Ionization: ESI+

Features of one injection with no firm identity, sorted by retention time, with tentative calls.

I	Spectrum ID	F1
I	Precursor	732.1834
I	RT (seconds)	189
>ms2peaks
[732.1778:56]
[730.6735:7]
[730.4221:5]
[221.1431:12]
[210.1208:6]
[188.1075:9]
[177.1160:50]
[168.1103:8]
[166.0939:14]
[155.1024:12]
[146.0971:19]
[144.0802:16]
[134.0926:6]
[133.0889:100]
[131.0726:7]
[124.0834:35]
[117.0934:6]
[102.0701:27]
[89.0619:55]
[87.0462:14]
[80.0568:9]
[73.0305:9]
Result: Fragments with one fitting formula: 146.0971 C10H12N+, 144.0802 C10H10N+.

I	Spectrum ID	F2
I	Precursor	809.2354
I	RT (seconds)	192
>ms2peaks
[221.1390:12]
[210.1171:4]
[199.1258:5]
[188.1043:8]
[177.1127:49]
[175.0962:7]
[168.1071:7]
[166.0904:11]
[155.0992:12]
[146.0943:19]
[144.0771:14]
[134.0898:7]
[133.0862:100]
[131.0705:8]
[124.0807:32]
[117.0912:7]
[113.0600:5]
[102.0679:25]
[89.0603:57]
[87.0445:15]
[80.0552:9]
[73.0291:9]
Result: Fragments with one fitting formula: 133.0862 C6H13O3+, 131.0705 C6H11O3+, 117.0912 C6H13O2+, 113.0600 C6H9O2+, 89.0603 C4H9O2+, 87.0445 C4H7O2+, 73.0291 C3H5O2+.

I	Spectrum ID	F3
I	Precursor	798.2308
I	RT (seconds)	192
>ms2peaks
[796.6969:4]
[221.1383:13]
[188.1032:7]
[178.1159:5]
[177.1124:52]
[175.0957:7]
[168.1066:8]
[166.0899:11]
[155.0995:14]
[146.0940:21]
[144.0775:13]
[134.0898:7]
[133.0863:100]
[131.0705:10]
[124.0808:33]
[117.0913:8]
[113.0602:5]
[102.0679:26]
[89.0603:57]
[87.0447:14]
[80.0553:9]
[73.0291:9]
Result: Fragments with one fitting formula: 133.0863 C6H13O3+, 131.0705 C6H11O3+, 117.0913 C6H13O2+, 89.0603 C4H9O2+, 87.0447 C4H7O2+, 73.0291 C3H5O2+.

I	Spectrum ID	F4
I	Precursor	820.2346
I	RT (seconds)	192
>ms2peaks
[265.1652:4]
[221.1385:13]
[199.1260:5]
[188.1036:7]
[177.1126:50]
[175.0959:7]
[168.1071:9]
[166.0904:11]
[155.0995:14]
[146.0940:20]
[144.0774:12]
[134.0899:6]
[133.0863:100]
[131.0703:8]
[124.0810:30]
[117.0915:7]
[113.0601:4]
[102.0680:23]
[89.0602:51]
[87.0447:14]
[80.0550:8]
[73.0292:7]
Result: Fragments with one fitting formula: 133.0863 C6H13O3+, 131.0703 C6H11O3+, 117.0915 C6H13O2+, 89.0602 C4H9O2+, 87.0447 C4H7O2+, 73.0292 C3H5O2+.

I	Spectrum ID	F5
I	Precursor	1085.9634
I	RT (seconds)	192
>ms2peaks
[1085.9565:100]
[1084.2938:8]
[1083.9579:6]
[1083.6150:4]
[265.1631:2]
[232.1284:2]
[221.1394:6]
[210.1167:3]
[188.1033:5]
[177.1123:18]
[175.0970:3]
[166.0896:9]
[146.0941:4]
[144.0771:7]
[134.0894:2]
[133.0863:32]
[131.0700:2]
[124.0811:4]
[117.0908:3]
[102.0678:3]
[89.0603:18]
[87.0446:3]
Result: Fragments with one fitting formula: 133.0863 C6H13O3+, 89.0603 C4H9O2+, 87.0446 C4H7O2+.

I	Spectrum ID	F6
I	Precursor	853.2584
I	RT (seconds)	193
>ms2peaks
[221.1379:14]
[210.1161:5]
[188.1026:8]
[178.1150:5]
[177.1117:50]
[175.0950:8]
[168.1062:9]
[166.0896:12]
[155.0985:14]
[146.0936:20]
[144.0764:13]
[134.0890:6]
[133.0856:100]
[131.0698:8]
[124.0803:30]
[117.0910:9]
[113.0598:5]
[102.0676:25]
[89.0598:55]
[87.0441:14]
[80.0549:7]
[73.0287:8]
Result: Fragments with one fitting formula: 144.0764 C5H10N3O2+, 117.0910 C6H13O2+, 89.0598 C4H9O2+, 87.0441 C4H7O2+, 73.0287 C3H5O2+.

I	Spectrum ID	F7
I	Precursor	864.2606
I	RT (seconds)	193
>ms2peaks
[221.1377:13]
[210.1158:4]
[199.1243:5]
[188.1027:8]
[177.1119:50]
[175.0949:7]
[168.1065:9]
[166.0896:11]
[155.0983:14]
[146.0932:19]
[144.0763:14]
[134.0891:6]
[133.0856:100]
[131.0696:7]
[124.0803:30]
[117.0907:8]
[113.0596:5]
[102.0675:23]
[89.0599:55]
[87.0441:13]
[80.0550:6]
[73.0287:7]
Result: Fragments with one fitting formula: 144.0763 C5H10N3O2+, 89.0599 C4H9O2+, 87.0441 C4H7O2+, 73.0287 C3H5O2+.

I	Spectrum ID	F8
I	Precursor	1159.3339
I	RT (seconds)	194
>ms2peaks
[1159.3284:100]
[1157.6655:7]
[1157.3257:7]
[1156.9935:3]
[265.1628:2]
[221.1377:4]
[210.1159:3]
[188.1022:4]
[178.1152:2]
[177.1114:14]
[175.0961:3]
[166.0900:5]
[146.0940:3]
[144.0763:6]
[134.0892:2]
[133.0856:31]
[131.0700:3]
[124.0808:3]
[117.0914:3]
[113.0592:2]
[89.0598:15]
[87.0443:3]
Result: Fragments with one fitting formula: 144.0763 C5H10N3O2+, 117.0914 C6H13O2+, 89.0598 C4H9O2+, 87.0443 C4H7O2+.

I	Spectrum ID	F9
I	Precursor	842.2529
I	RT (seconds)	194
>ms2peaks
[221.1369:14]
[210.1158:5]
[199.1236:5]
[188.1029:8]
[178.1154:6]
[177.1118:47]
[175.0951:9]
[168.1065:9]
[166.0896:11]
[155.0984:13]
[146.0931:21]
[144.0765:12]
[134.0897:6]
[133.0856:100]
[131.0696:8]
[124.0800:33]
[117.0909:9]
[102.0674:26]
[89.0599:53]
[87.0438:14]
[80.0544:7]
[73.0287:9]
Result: Fragments with one fitting formula: 144.0765 C5H10N3O2+, 117.0909 C6H13O2+, 89.0599 C4H9O2+, 87.0438 C4H7O2+, 73.0287 C3H5O2+.

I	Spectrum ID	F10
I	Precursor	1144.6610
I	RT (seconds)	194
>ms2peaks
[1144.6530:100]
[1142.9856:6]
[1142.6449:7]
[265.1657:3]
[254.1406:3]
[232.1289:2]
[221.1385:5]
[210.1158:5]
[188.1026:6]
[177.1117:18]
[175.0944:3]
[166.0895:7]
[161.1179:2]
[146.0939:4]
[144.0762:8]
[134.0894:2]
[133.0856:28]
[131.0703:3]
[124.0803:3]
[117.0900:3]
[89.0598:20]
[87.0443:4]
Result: Fragments with one fitting formula: 161.1179 C8H17O3+, 144.0762 C5H10N3O2+, 131.0703 C6H11O3+, 89.0598 C4H9O2+, 87.0443 C4H7O2+.

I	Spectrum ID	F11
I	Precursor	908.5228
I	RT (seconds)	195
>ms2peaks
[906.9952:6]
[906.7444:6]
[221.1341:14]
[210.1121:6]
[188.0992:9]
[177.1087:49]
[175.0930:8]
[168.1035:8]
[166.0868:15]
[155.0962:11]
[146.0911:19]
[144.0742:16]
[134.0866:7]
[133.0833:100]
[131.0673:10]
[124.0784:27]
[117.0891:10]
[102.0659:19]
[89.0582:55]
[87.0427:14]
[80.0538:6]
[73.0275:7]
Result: Fragments with one fitting formula: 166.0868 C9H12NO2+, 102.0659 C3H8N3O+.

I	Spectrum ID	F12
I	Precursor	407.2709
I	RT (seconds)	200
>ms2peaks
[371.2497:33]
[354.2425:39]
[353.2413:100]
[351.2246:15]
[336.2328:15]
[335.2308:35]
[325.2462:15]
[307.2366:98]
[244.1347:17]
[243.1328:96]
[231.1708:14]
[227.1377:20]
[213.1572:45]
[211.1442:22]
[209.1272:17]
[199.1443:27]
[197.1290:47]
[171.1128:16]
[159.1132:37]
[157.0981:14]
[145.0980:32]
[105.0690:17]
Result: Precursor loses 2 H2O to 371.2497. Fragments with one fitting formula: 171.1128 C8H15N2O2+, 159.1132 C7H15N2O2+.

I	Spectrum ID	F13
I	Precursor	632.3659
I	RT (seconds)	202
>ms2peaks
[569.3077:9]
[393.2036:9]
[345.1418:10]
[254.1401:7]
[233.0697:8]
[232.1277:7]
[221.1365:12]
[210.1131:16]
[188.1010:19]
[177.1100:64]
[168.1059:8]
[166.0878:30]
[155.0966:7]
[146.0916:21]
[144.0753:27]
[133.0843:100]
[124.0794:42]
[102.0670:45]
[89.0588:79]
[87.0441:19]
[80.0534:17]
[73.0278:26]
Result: Fragments with one fitting formula: 87.0441 C4H7O2+, 73.0278 C3H5O2+.

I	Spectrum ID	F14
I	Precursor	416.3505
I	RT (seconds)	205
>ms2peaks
[416.3509:100] C27H46NO2+ precursor
[399.3438:5]
[398.3412:17] C27H44NO+ (loss of H2O)
[295.1429:2]
[274.2231:4]
[273.2197:15]
[256.2125:2]
[255.2100:12] C19H27+ (loss of C8H19NO2)
[173.1313:1]
[163.1108:1]
[162.1359:2]
[161.1319:17] C12H17+
[159.1168:3] C12H15+
[151.0400:1]
[147.1166:3] C11H15+
[145.1015:1] C11H13+
[135.1170:1] C10H15+
[126.1282:2] C8H16N+
[124.1116:2] C8H14N+
[121.0999:1]
[119.0855:1] C9H11+
[114.0908:2] C6H12NO+
Result: Likely Tomatidine, CC1CCC2(NC1)OC1CC3C4CCC5CC(O)CCC5(C)C4CCC3(C)C1C2C (C27H45NO2, [M+H]+).
Chance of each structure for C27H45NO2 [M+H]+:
- Tomatidine, CC1CCC2(NC1)OC1CC3C4CCC5CC(O)CCC5(C)C4CCC3(C)C1C2C: 90%
- something else: 10%

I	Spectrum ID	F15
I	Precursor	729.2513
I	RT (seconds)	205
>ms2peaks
[727.3033:2]
[417.1323:2]
[393.1313:3]
[365.1366:3]
[301.1536:2]
[297.1110:4]
[259.0960:8] C15H15O4+
[254.1389:3]
[233.0786:3]
[210.1169:3]
[188.1020:3]
[177.1129:11] C8H17O4+
[166.0884:5]
[152.0411:9]
[151.0389:100] C8H7O3+
[146.0924:4]
[144.0765:4]
[137.0596:11] C8H9O2+
[133.0856:14] C6H13O3+
[124.0789:6]
[102.0663:3]
[89.0598:12] C4H9O2+
Result: Tentative composition C40H41O13+. This scan alone may not settle the call.

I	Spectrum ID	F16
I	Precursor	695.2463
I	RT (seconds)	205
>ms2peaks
[491.1658:5]
[341.1009:5] C19H17O6+
[335.1224:5]
[323.1266:5] C20H19O4+
[321.1108:5] C20H17O4+
[297.1103:22]
[259.0946:13]
[233.0744:5]
[231.0634:6]
[221.1349:5]
[189.0538:7] C11H9O3+
[177.1107:13]
[166.0886:12]
[152.0419:13]
[151.0386:100] C8H7O3+
[146.0938:8]
[144.0771:9]
[137.0590:27] C8H9O2+
[133.0853:27]
[124.0803:12]
[102.0683:7]
[89.0592:23]
Result: The ion is C40H39O11+. This scan alone may not settle the call.

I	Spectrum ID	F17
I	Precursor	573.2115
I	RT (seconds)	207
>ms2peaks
[421.1612:7]
[403.1543:8] C25H23O5+ (loss of C8H10O4)
[375.1599:9] C24H23O4+ (loss of C9H10O5)
[297.1119:10] C18H17O4+
[259.0972:13] C15H15O4+
[219.0672:14]
[215.1082:11]
[189.0541:8] C11H9O3+
[188.1036:8]
[177.1126:16]
[175.0746:9] C11H11O2+
[152.0425:8]
[151.0391:100] C8H7O3+
[146.0950:12]
[144.0779:8]
[137.0597:57] C8H9O2+
[133.0857:32]
[124.0805:13]
[102.0678:9]
[89.0603:25]
[80.0547:8]
[73.0290:8] C3H5O2+
Result: Tentative composition C33H33O9+. This scan alone may not settle the call.

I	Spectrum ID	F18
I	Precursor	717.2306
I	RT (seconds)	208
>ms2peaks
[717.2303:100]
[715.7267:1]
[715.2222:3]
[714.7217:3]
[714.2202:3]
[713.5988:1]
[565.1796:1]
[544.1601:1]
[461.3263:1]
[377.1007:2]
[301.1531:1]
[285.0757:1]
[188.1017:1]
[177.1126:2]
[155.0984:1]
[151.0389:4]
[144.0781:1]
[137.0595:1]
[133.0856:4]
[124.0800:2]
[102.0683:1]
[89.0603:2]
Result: The ion is C40H38NaO11+. Another ion of the same compound would help confirm this.

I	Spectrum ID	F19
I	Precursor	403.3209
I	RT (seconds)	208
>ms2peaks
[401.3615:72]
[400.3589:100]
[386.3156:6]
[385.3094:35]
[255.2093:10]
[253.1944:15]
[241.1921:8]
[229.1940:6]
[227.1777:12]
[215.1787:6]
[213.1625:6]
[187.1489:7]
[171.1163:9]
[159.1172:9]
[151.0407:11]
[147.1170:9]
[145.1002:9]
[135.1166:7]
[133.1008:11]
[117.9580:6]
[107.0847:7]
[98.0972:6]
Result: The ion is C26H43O3+. This scan alone may not settle the call. Much of the strong signal is not assigned to this ion.

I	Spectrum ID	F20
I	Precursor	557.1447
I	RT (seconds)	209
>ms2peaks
[555.3129:6]
[555.1614:17]
[434.0972:7]
[433.0911:19] C24H17O8+ (loss of C7H8O2)
[321.1129:8] C20H17O4+
[283.0615:11] C16H11O5+
[282.0497:6]
[281.0443:28] C16H9O5+
[277.0913:6]
[188.1027:8]
[177.1137:16]
[166.0889:10]
[152.0421:9]
[151.0388:100] C8H7O3+
[146.0939:6]
[144.0772:14]
[137.0593:6] C8H9O2+
[133.0856:24]
[124.0803:12]
[102.0674:15]
[89.0602:23] C4H9O2+
[73.0275:6] C3H5O2+
Result: Likely formula C31H24O10 ([M+H]+, ion C31H25O10+).

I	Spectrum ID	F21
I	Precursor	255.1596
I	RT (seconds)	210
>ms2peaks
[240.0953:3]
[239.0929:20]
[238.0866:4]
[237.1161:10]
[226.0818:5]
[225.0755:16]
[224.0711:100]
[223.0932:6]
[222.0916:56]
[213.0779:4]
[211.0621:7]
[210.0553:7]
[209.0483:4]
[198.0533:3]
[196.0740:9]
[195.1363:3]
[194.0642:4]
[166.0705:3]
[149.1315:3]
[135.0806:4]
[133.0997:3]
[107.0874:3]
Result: The ion is C14H23O4+. This scan alone may not settle the call. Much of the strong signal is not assigned to this ion.

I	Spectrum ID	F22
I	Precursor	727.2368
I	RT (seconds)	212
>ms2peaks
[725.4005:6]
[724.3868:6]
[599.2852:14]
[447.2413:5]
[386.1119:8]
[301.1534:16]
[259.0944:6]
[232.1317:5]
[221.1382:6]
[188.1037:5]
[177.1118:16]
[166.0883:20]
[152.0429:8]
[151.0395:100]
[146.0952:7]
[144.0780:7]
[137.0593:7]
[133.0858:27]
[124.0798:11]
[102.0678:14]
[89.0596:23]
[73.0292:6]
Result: Fragments with one fitting formula: 133.0858 C6H13O3+, 89.0596 C4H9O2+, 73.0292 C3H5O2+.
